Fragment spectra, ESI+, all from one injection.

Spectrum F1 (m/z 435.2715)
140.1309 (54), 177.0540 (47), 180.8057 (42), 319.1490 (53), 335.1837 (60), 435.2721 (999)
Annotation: Best ion formula, uncertain: C25H39O6+. A better scan would help confirm this. Observed at 252 s.

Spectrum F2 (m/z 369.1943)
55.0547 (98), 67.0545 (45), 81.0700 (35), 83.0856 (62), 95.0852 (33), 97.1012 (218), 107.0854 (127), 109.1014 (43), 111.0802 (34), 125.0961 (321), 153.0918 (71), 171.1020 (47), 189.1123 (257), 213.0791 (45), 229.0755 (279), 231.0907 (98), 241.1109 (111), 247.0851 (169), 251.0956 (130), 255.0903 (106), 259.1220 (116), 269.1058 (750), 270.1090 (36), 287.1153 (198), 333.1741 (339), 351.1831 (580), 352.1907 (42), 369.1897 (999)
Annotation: Neutral losses: H2O to 351.1831, 2 H2O to 333.1741. Low-mass fragments fit 171.1020 C9H15O3+, 125.0961 C8H13O+, 109.1014 C8H13+, 107.0854 C8H11+, 97.1012 C7H13+, 83.0856 C6H11+, 67.0545 C5H7+, 55.0547 C4H7+. Observed at 263 s.

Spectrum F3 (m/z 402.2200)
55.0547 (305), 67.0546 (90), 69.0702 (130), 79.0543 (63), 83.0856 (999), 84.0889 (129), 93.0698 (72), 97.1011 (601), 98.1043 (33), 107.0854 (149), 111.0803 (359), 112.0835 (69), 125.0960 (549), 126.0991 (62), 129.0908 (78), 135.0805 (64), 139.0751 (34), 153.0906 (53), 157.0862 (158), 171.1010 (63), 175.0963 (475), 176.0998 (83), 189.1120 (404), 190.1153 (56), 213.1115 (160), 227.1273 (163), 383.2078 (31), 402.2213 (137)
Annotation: Low-mass fragments fit 157.0862 C8H13O3+, 135.0805 C9H11O+, 129.0908 C7H13O2+, 125.0960 C8H13O+, 111.0803 C7H11O+, 107.0854 C8H11+, 97.1011 C7H13+, 93.0698 C7H9+, 83.0856 C6H11+, 79.0543 C6H7+, 69.0702 C5H9+, 67.0546 C5H7+, 55.0547 C4H7+. Observed at 261 s.

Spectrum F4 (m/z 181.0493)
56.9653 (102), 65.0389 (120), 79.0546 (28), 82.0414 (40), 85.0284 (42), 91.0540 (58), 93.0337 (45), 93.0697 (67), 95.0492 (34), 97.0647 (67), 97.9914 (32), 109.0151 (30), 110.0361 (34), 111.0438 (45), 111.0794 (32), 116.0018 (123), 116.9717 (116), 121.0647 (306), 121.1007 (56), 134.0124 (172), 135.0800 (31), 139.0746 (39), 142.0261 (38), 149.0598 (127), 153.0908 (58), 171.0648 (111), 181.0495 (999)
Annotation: Tentatively Syringic acid, COc1cc(C(=O)O)cc(OC)c1O (C9H10O5, [M+H-H2O]+). Observed at 254 s.

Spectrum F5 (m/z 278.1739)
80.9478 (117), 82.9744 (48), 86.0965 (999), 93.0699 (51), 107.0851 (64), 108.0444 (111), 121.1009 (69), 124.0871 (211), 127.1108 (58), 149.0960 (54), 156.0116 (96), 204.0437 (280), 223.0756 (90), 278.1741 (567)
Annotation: Ion C16H24NO3+, likely [M+H]+ of C16H23NO3; structure open. A better scan would help confirm this. Observed at 243 s.
Candidates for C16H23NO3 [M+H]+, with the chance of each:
  O=C(CCCCc1ccc(O)c(O)c1)N1CCCCC1 39%
  none of these 61%
Annotated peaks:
  86.0965 C5H12N+
  93.0699 C7H9+
  107.0851 C8H11+
  108.0444 C6H6NO+
  121.1009 C9H13+
  127.1108 C8H15O+
  149.0960 C10H13O+
  278.1741 C16H24NO3+ (precursor)

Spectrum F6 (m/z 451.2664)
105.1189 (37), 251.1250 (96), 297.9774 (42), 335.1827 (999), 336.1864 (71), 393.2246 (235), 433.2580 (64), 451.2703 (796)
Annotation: Formula candidates: C23H40NaO7+, score 0.61. Top candidate: [M+Na]+ of C23H40O7. Assuming C23H40NaO7+: assigned ions: 393.2246 C20H34NaO6+, 335.1827 C17H28NaO5+, 251.1250 C12H20NaO4+. Observed at 254 s.

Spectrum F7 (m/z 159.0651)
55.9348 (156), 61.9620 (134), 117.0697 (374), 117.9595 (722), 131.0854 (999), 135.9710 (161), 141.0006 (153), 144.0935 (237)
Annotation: Unassigned. Observed at 255 s.

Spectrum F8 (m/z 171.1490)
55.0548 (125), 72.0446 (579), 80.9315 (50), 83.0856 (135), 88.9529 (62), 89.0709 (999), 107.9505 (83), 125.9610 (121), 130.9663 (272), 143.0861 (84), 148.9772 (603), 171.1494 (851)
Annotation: Tentatively 3-Cyclohexyl-1,1-dimethylurea, CN(C)C(=O)NC1CCCCC1 (C9H18N2O, [M+H]+). Observed at 241 s.
Candidates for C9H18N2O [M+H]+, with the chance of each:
  3-Cyclohexyl-1,1-dimethylurea, CN(C)C(=O)NC1CCCCC1 58%
  none of these 42%
Annotated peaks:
  55.0548 C4H7+
  72.0446 C3H6NO+ (loss of C6H13N)
  83.0856 C6H11+ (loss of C3H8N2O)
  89.0709 C3H9N2O+ (loss of C6H10)
  171.1494 C9H19N2O+ (precursor)

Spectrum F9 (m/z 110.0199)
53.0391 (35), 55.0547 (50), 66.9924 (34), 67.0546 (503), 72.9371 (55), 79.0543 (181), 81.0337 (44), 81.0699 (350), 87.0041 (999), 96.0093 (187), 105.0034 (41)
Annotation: No annotation. Observed at 242 s.

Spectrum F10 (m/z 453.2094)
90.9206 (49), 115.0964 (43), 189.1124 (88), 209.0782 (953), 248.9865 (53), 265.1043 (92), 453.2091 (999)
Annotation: Ion C21H34NaO9+, likely [M+Na]+ of C21H34O9; structure open. Observed at 258 s.
Annotated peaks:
  189.1124 C9H17O4+
  209.0782 C9H14NaO4+
  265.1043 C12H18NaO5+
  453.2091 C21H34NaO9+ (precursor)

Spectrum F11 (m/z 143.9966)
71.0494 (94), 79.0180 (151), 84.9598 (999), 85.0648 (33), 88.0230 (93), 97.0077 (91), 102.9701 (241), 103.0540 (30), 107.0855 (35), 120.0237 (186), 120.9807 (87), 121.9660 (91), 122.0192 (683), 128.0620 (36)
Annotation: Reads as inorganic or metal-containing ion. A better scan would help confirm this. Observed at 247 s.

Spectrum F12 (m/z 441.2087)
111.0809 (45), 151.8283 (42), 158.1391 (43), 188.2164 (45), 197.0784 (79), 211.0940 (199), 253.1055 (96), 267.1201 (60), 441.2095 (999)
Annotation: Best ion formula, uncertain: C20H34NaO9+. Observed at 258 s.
Annotated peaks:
  111.0809 C7H11O+
  197.0784 C8H14NaO4+
  211.0940 C9H16NaO4+
  267.1201 C12H20NaO5+
  441.2095 C20H34NaO9+ (precursor)

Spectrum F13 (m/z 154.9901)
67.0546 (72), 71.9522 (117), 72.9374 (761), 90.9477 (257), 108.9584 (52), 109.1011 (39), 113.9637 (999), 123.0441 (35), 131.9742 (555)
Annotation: Reads as inorganic or metal-containing ion. Observed at 253 s.

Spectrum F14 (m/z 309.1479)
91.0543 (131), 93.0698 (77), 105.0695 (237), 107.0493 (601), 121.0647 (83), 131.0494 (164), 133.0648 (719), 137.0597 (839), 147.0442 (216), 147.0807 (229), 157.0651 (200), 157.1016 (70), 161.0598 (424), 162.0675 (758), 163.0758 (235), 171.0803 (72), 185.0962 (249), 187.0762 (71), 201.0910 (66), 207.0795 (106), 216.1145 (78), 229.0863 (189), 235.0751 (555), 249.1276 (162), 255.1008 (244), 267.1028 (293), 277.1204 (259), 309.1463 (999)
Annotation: Neutral losses: C2H4O2 to 249.1276. Formula candidates: C20H21O3+, score 0.88. Assuming C20H21O3+: fragment formulas: 255.1008 C16H15O3+, 249.1276 C18H17O+, 235.0751 C16H11O2+, 229.0863 C14H13O3+, 207.0795 C15H11O+, 201.0910 C13H13O2+, 187.0762 C12H11O2+, 185.0962 C13H13O+, 171.0803 C12H11O+, 163.0758 C10H11O2+, 161.0598 C10H9O2+, 157.1016 C12H13+, 157.0651 C11H9O+, 147.0807 C10H11O+, 147.0442 C9H7O2+, 137.0597 C8H9O2+, 133.0648 C9H9O+, 131.0494 C9H7O+, 121.0647 C8H9O+, 107.0493 C7H7O+, 105.0695 C8H9+, 93.0698 C7H9+, 91.0543 C7H7+. Observed at 249 s.

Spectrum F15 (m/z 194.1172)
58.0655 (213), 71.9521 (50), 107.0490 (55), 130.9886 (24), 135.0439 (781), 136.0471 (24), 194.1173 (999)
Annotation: Ion C11H16NO2+, likely [M]+ of C11H16NO2; structure open. Observed at 260 s.
Candidates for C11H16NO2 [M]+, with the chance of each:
  (4-carboxyphenyl)methyl-trimethylazanium, C[N+](C)(C)Cc1ccc(C(=O)O)cc1 53%
  (3-carboxyphenyl)methyl-trimethylazanium, C[N+](C)(C)Cc1cccc(C(=O)O)c1 6%
  none of these 41%
Annotated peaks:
  58.0655 C3H8N+
  107.0490 C7H7O+ (loss of C4H9NO)
  135.0439 C8H7O2+ (loss of C3H9N)
  194.1173 C11H16NO2+ (precursor)

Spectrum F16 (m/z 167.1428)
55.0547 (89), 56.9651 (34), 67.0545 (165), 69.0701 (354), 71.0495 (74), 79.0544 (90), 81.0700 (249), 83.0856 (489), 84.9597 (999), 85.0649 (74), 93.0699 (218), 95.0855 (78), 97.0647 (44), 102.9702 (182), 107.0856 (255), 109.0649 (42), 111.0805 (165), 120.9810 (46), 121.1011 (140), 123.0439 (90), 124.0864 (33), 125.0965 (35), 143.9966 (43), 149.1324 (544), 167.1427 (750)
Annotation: Composition C11H19O+; not identified further. Observed at 264 s.
Annotated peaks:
  55.0547 C4H7+
  67.0545 C5H7+
  69.0701 C5H9+ (loss of C6H10O)
  71.0495 C4H7O+ (loss of C7H12)
  79.0544 C6H7+ (loss of C5H12O)
  81.0700 C6H9+ (loss of C5H10O)
  83.0856 C6H11+ (loss of C5H8O)
  85.0649 C5H9O+ (loss of C6H10)
  93.0699 C7H9+ (loss of C4H10O)
  95.0855 C7H11+ (loss of C4H8O)
  97.0647 C6H9O+ (loss of C5H10)
  107.0856 C8H11+ (loss of C3H8O)
  109.0649 C7H9O+ (loss of C4H10)
  111.0805 C7H11O+ (loss of C4H8)
  121.1011 C9H13+ (loss of C2H6O)
  149.1324 C11H17+ (loss of H2O)
  167.1427 C11H19O+ (precursor)

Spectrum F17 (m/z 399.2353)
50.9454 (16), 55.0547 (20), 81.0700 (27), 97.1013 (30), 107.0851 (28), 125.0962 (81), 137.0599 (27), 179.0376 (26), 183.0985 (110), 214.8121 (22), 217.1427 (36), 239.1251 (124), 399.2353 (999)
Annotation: Best ion formula, uncertain: C19H36NaO7+. Observed at 248 s.
Annotated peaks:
  55.0547 C4H7+
  81.0700 C6H9+
  97.1013 C7H13+
  107.0851 C8H11+
  125.0962 C8H13O+
  137.0599 C8H9O2+
  183.0985 C8H16NaO3+
  217.1427 C11H21O4+
  239.1251 C11H20NaO4+
  399.2353 C19H36NaO7+ (precursor)

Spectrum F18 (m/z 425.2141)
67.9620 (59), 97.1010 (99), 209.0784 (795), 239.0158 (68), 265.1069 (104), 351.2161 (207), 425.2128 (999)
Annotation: Ion C20H34NaO8+, likely [M+Na]+ of C20H34O8; structure open. Observed at 245 s.
Annotated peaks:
  97.1010 C7H13+
  209.0784 C9H14NaO4+
  239.0158 C8H8NaO7+
  351.2161 C20H31O5+ (loss of H3NaO3)
  425.2128 C20H34NaO8+ (precursor)

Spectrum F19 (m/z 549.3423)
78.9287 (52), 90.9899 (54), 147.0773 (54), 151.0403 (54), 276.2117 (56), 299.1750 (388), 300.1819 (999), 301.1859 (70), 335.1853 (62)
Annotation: Best ion formula, uncertain: C32H45N4O4+. Likely class: Tetrapyrroles and derivatives. A better scan would help confirm this. Observed at 256 s.
Annotated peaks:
  147.0773 C5H11N2O3+
  299.1750 C18H23N2O2+
  300.1819 C18H24N2O2+•
  335.1853 C20H23N4O+

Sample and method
Source: Homo sapiens
Instrument: Q Exactive
This injection: material: stool; method: C18 reverse phase, positive mode, Q Exactive; time: visit 2; treatment: sleep restriction/sleep loss; extract: ethanol-water (9:1)
Title: ONR Primary - Stool
